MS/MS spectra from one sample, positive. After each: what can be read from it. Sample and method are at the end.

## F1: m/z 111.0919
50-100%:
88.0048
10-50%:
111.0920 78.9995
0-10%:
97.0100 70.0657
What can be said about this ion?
Tentative composition C6H11N2+. This spectrum alone may not be enough to confirm it. Much of the strong signal is not assigned to this ion. RT = 15.5 min

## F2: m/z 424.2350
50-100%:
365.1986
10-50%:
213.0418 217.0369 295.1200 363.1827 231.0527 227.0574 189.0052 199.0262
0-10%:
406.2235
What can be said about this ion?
No confident formula. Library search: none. RT = 15.5 min

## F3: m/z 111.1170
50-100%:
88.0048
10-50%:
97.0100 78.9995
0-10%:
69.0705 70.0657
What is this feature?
Composition C8H15+; not identified further. May be an in-source fragment. Much of the strong signal is not assigned to this ion. RT = 15.6 min

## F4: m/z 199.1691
50-100%:
111.1172 [C8H15+ (loss of C4H8O2)] 69.0705 [C5H9+]
10-50%:
74.0971
0-10%:
55.0550 [C4H7+] 100.0760 71.0496 [C4H7O+] 83.0860 [C6H11+] 199.1694 [C12H23O2+ precursor] 115.9644
Identity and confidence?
Ion C12H23O2+, likely [M+H]+ of C12H22O2; structure open. RT = 15.6 min

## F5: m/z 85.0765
50-100%:
85.0766 [C4H9N2+ precursor]
10-50%:
68.0501 [C4H6N+ (loss of NH3)] 58.0658 [C3H8N+ (loss of HCN)]
0-10%:
58.0293 50.9890 64.0391
Identity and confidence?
Ion C4H9N2+, likely [M+H]+ of C4H8N2; structure open. RT = 15.6 min

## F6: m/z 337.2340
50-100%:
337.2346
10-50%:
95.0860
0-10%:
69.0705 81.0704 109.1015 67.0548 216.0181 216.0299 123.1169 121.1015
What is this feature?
Low-mass fragments fit 123.1169 C9H15+, 121.1015 C9H13+, 109.1015 C8H13+, 95.0860 C7H11+, 81.0704 C6H9+, 69.0705 C5H9+, 67.0548 C5H7+. No confident formula. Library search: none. RT = 15.7 min

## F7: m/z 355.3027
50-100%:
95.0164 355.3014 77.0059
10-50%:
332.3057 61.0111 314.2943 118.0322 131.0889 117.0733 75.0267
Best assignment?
No confident formula. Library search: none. RT = 15.6 min

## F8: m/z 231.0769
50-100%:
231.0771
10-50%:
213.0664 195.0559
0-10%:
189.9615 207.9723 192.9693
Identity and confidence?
Neutral losses: H2O to 213.0664, 2 H2O to 195.0559. Ranked ion formulas (unconfirmed): C12H11N2O3+, score 0.73. Top candidate: [M+H]+ of C12H10N2O3. Assuming C12H11N2O3+: main product ions: 213.0664 C12H9N2O2+, 195.0559 C12H7N2O+. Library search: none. RT = 15.6 min

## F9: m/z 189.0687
50-100%:
189.0690 [C7H13N2O2S+ precursor]
10-50%:
69.0453 [C3H5N2+] 96.9957
0-10%:
147.0223 [C4H7N2O2S+ (loss of C3H6)] 147.1168 78.9852 [CH3O2S+] 133.1013 119.0857 121.9730 120.0113 [C3H6NO2S+ (loss of C4H7N)]
Annotation?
Tentative composition C7H13N2O2S+. This scan alone may not settle the call. RT = 15.5 min

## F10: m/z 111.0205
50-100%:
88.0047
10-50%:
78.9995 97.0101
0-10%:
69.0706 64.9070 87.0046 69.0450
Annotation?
Composition C2H8O3P+; not identified further. This scan alone may not settle the call. Much of the strong signal is not assigned to this ion. RT = 15.6 min

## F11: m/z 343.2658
50-100%:
95.0860 [C7H11+] 81.0704 [C6H9+] 67.0549 [C5H7+]
10-50%:
343.2663 [C20H39O2S+ precursor] 95.0164 [C2H7O2S+] 109.1015 [C8H13+] 77.0058 [C2H5OS+] 69.0705 [C5H9+] 325.2557 [C20H37OS+ (loss of H2O)] 83.0861 [C6H11+]
What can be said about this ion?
Tentative composition C20H39O2S+. RT = 15.6 min.
Ranked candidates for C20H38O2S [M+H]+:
  CCCCCC=CCC=CCCCCCCCCS(=O)CCO (in silico): 16%
  other: 84%

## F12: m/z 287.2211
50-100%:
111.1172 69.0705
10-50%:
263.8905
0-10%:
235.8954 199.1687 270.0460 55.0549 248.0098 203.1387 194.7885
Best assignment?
Ranked ion formulas (unconfirmed): C16H31O4+, score 0.63. Top candidate: [M+H]+ of C16H30O4. Assuming C16H31O4+: fragments: 111.1172 C8H15+, 69.0705 C5H9+, 55.0549 C4H7+. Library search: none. RT = 15.6 min

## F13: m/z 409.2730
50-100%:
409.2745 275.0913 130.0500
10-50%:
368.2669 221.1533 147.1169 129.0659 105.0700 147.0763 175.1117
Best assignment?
Low-mass fragments fit 147.1169 C11H15+, 147.0763 C5H11N2O3+, 130.0500 C5H8NO3+, 129.0659 C5H9N2O2+, 105.0700 C8H9+. No confident formula. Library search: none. RT = 15.6 min

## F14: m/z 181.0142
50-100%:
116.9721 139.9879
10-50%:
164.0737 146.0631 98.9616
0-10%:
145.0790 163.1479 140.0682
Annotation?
Reads as inorganic or metal-containing ion. RT = 15.5 min

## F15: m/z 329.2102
50-100%:
187.1117 [C13H15O+]
10-50%:
329.2105 [C21H29O3+ precursor] 95.0164 269.1897 [C19H25O+ (loss of C2H4O2)] 97.0131 77.0059 79.0027 129.0183
0-10%:
227.1434 [C16H19O+] 213.1273 [C15H17O+]
Annotation?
Ion C21H29O3+, likely [M+H]+ of C21H28O3; structure open. Class: Prenol lipids. RT = 15.5 min.
Ranked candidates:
  methyl 7-oxodehydroabietate, COC(=O)C1(C)CCCC2(C)c3ccc(C(C)C)cc3C(=O)CC12 as [M+H]+: 38%
  CCC1(C(=O)O)CCCC2(C)c3ccc(C(C)C)cc3C(=O)CC12 as [M+H]+: 9%
  COC(=O)C1(C)CCCC2(C)c3cc(OC)c(C(C)O)cc3CCC12 as [M+H-H2O]+: 4%
  other: 49%

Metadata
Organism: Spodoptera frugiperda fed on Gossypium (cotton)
MS platform: Q Exactive
Preparation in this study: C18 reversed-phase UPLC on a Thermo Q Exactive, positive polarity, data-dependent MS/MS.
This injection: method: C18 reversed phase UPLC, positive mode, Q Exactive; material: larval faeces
Project: Massive Cotton pos gutcontent faeces
